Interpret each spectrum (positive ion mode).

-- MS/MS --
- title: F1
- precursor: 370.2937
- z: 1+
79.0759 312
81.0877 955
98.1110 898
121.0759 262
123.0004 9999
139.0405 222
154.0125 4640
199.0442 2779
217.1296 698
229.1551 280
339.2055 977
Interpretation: Ion formula probably C21H40NO4+. This scan alone may not settle the call. RT = 6.3 min

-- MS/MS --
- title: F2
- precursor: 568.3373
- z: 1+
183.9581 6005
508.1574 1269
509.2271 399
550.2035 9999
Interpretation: Ion formula C30H51NO7P+; adduct and structure open. This scan alone may not settle the call. Much of the strong signal is not assigned to this ion. RT = 6.4 min

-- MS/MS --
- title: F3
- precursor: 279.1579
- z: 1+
95.0849 435 "C7H11+"
109.1010 359
123.1158 210
137.1322 245
149.0230 9999 "C8H5O3+"
261.2191 362
Interpretation: [M+H]+ of C16H22O4; a weak lead is Dibutyl phthalate, CCCCOC(=O)c1ccccc1C(=O)OCCCC or something close to it. Likely class: Benzene and substituted derivatives. Estimated probability 0.52. RT = 6.4 min.
Chance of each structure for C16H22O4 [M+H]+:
  Dibutyl phthalate, CCCCOC(=O)c1ccccc1C(=O)OCCCC (0.52)
  Diisobutyl phthalate, CC(C)COC(=O)c1ccccc1C(=O)OCC(C)C (0.07)
  MEHP, CCCCC(CC)COC(=O)c1ccccc1C(=O)O (0.05)
  something else (0.36)

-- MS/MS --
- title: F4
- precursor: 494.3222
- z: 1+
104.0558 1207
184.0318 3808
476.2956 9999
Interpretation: Ion formula probably C24H49NO7P+. This scan alone may not settle the call. Much of the strong signal is not assigned to this ion. RT = 6.4 min

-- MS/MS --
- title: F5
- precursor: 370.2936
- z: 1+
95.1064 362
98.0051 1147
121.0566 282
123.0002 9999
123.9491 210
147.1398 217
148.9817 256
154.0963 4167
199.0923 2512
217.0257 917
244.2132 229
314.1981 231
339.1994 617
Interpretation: Ion formula probably C21H40NO4+. This scan alone may not settle the call. Much of the strong signal is not assigned to this ion. RT = 6.5 min

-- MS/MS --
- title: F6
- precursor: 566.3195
104.1066 366
146.9814 5405 "C2H5NaO4P+"
361.2730 1582 "C23H37O3+"
383.2549 2622
507.2466 9999 "C25H41NaO7P+ loss of C3H9N"
566.3201 2138 "C28H50NNaO7P+ (precursor)"
Interpretation: Probably LPC 20:4, C28H50NO7P, as [M+Na]+. Estimated probability 0.85. RT = 6.5 min

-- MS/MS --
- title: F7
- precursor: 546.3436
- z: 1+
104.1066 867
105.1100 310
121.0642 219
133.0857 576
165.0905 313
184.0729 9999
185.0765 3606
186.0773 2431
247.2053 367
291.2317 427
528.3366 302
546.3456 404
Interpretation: Small ions: 133.0857 C6H13O3+, 104.1066 C5H14NO+. RT = 6.5 min

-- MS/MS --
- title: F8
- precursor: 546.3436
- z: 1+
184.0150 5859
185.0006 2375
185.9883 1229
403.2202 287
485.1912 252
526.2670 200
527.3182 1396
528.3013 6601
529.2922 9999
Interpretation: Ion formula probably C28H51NO7P+. The selected precursor is its M+2 isotope peak. RT = 6.5 min

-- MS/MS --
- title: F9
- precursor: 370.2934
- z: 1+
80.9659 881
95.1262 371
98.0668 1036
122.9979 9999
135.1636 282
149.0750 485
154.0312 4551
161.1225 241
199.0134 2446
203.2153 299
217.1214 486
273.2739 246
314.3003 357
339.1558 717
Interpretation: Ion formula probably C21H40NO4+. This scan alone may not settle the call. Much of the strong signal is not assigned to this ion. RT = 6.6 min

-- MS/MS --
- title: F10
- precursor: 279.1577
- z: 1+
95.0849 651 "C7H11+"
109.1007 321
149.0229 9999 "C8H5O3+"
184.0728 327
240.0995 299
261.2191 274
Interpretation: [M+H]+ of C16H22O4; a weak lead is Dibutyl phthalate, CCCCOC(=O)c1ccccc1C(=O)OCCCC or something close to it. Likely class: Benzene and substituted derivatives. Estimated probability 0.51. RT = 6.6 min.
Chance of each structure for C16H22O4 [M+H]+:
  Dibutyl phthalate, CCCCOC(=O)c1ccccc1C(=O)OCCCC (0.51)
  Diisobutyl phthalate, CC(C)COC(=O)c1ccccc1C(=O)OCC(C)C (0.07)
  MEHP, CCCCC(CC)COC(=O)c1ccccc1C(=O)O (0.05)
  something else (0.37)

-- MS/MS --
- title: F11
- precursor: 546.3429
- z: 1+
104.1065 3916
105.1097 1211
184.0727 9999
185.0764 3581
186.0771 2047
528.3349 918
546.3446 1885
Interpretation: Ion formula probably C28H51NO7P+. The selected precursor is its M+2 isotope peak. Estimated probability 0.58. RT = 6.7 min

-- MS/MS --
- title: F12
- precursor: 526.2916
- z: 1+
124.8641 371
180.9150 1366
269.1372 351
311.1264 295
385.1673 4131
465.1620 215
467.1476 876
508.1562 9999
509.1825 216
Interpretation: Ion formula C27H45NO7P+; adduct and structure open. This scan alone may not settle the call. RT = 6.7 min

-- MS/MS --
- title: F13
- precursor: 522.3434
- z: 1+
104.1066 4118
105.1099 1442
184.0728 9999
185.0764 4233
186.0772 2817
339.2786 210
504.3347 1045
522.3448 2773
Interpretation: Probably LPC 18:2, C26H50NO7P, as [M+H]+. The selected precursor is its M+2 isotope peak. Estimated probability 0.71. RT = 6.7 min

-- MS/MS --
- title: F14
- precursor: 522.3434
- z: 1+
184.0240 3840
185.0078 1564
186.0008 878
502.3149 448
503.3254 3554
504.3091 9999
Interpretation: Tentatively the lipid LPC 18:2 (C26H50NO7P, [M+H]+). The selected precursor is its M+2 isotope peak. Estimated probability 0.69. RT = 6.7 min

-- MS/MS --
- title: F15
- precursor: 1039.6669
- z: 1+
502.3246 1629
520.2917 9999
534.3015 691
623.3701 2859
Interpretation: Ion formula probably C52H101N2O14P2+. This scan alone may not settle the call. Much of the strong signal is not assigned to this ion. RT = 6.8 min

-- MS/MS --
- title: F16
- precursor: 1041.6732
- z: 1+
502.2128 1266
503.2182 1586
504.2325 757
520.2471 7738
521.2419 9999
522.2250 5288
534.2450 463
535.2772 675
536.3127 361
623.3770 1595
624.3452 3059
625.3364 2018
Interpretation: Ion formula probably C52H101N2O14P2+. The selected precursor is its M+2 isotope peak. RT = 6.8 min

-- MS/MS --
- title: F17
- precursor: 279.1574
95.0851 403 "C7H11+"
104.1067 503
109.1006 291
123.1165 312
137.1323 209
149.0230 9999 "C8H5O3+"
184.0728 701
240.0987 1080
261.2195 279
Interpretation: [M+H]+ of C16H22O4; a weak lead is Dibutyl phthalate, CCCCOC(=O)c1ccccc1C(=O)OCCCC or something close to it. Likely class: Benzene and substituted derivatives. Estimated probability 0.50. RT = 6.9 min.
Chance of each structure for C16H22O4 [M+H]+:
  Dibutyl phthalate, CCCCOC(=O)c1ccccc1C(=O)OCCCC (0.50)
  Diisobutyl phthalate, CC(C)COC(=O)c1ccccc1C(=O)OCC(C)C (0.07)
  MEHP, CCCCC(CC)COC(=O)c1ccccc1C(=O)O (0.05)
  something else (0.38)

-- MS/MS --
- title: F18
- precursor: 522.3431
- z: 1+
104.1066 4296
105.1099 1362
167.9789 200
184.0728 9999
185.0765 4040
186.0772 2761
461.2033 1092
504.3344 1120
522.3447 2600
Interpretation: Probably LPC 18:2, C26H50NO7P, as [M+H]+. The selected precursor is its M+2 isotope peak. Estimated probability 0.71. RT = 6.9 min

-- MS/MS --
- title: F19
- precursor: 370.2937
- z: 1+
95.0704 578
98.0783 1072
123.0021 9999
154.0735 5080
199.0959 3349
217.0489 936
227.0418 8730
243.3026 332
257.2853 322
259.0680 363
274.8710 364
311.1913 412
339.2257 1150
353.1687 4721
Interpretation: Ion formula probably C21H40NO4+. This scan alone may not settle the call. Much of the strong signal is not assigned to this ion. RT = 7.0 min

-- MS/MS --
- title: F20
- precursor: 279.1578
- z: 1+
95.0848 798 "C7H11+"
109.1006 499 "C8H13+"
123.1165 437 "C9H15+"
137.1324 223
149.0229 9999 "C8H5O3+"
261.2210 214
Interpretation: [M+H]+ of C16H22O4; a weak lead is Dibutyl phthalate, CCCCOC(=O)c1ccccc1C(=O)OCCCC or something close to it. Likely class: Benzene and substituted derivatives. Estimated probability 0.52. RT = 7.0 min.
Chance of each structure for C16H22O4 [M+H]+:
  Dibutyl phthalate, CCCCOC(=O)c1ccccc1C(=O)OCCCC (0.52)
  Diisobutyl phthalate, CC(C)COC(=O)c1ccccc1C(=O)OCC(C)C (0.07)
  MEHP, CCCCC(CC)COC(=O)c1ccccc1C(=O)O (0.05)
  something else (0.36)

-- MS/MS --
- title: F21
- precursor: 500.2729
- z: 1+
120.9658 261
145.9975 229
195.0025 225
337.2729 771 "C21H37O3+"
359.2552 211
377.2653 226
439.2210 1385 "C21H37NaO6P+ loss of C2H7NO"
457.2313 9999 "C21H39NaO7P+ loss of C2H5N"
Interpretation: Tentatively the lipid LPE 18:2 (C23H44NO7P, [M+Na]+). Estimated probability 0.53. RT = 7.0 min

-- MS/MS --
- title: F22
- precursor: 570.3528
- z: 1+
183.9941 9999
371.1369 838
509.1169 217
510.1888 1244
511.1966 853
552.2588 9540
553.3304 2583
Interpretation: Ion formula probably C30H53NO7P+. This scan alone may not settle the call. RT = 7.0 min

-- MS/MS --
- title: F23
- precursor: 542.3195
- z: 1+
104.1066 3869 "C5H14NO+"
146.9815 1080 "C2H5NaO4P+"
337.2730 503 "C21H37O3+"
483.2471 9999 "C23H41NaO7P+ loss of C3H9N"
542.3214 828 "C26H50NNaO7P+ (precursor)"
Interpretation: C26H50NNaO7P+; most likely C26H50NO7P as [M+Na]+. No structure assigned. Likely class: Glycerophospholipids. Estimated probability 0.99. RT = 7.1 min

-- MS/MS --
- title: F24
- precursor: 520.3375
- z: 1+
104.1066 3798 "C5H14NO+"
146.9815 824
184.0729 9999 "C5H15NO4P+"
258.1095 225
314.2769 269
315.2794 291
337.2734 247
460.2509 333
461.2532 599
502.3280 962 "C26H49NO6P+ loss of H2O"
520.3381 2065 "C26H51NO7P+ (precursor)"
Interpretation: C26H51NO7P+; most likely C26H50NO7P as [M+H]+. No structure assigned. Likely class: Glycerophospholipids. Estimated probability 0.96. RT = 7.2 min

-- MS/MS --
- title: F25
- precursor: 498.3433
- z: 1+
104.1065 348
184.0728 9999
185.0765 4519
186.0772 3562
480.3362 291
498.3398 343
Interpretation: Ion formula probably C24H51NO7P+. The selected precursor is its M+2 isotope peak. Estimated probability 0.79. RT = 7.2 min

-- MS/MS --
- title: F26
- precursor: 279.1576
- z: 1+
95.0848 762 "C7H11+"
109.1005 626 "C8H13+"
123.1165 583 "C9H15+"
135.1165 307
137.1324 478 "C10H17+"
149.0229 9999 "C8H5O3+"
261.2222 246
Interpretation: [M+H]+ of C16H22O4; a weak lead is Dibutyl phthalate, CCCCOC(=O)c1ccccc1C(=O)OCCCC or something close to it. Likely class: Benzene and substituted derivatives. Estimated probability 0.51. RT = 7.3 min.
Chance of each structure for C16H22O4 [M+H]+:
  Dibutyl phthalate, CCCCOC(=O)c1ccccc1C(=O)OCCCC (0.51)
  Diisobutyl phthalate, CC(C)COC(=O)c1ccccc1C(=O)OCC(C)C (0.07)
  MEHP, CCCCC(CC)COC(=O)c1ccccc1C(=O)O (0.05)
  something else (0.37)

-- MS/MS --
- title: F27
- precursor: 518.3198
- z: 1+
104.1066 1009 "C5H14NO+"
146.9815 8300 "C2H5NaO4P+"
313.2730 5688 "C19H37O3+"
335.2550 305
459.2472 9999 "C21H41NaO7P+ loss of C3H9N"
518.3206 1997 "C24H50NNaO7P+ (precursor)"
Interpretation: Tentatively the lipid LPC 16:0 (C24H50NO7P, [M+Na]+). Estimated probability 0.64. RT = 7.3 min

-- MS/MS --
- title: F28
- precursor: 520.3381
104.1066 3728 "C5H14NO+"
146.9816 272
184.0729 9999 "C5H15NO4P+"
258.1095 239
264.2682 205
460.2502 263
461.2534 482
502.3282 1149 "C26H49NO6P+ loss of H2O"
502.4973 280
520.3381 3840 "C26H51NO7P+ (precursor)"
Interpretation: C26H51NO7P+; most likely C26H50NO7P as [M+H]+. No structure assigned. Likely class: Glycerophospholipids. Estimated probability 0.96. RT = 7.3 min

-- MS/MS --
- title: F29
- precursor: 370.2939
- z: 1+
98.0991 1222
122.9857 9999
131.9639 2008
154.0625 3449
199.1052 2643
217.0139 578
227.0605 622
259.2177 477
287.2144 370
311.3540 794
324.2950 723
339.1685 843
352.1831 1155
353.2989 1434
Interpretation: Ion formula probably C21H40NO4+. This scan alone may not settle the call. Much of the strong signal is not assigned to this ion. RT = 7.4 min

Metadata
Instrument: LTQ Velos ETD
Sample: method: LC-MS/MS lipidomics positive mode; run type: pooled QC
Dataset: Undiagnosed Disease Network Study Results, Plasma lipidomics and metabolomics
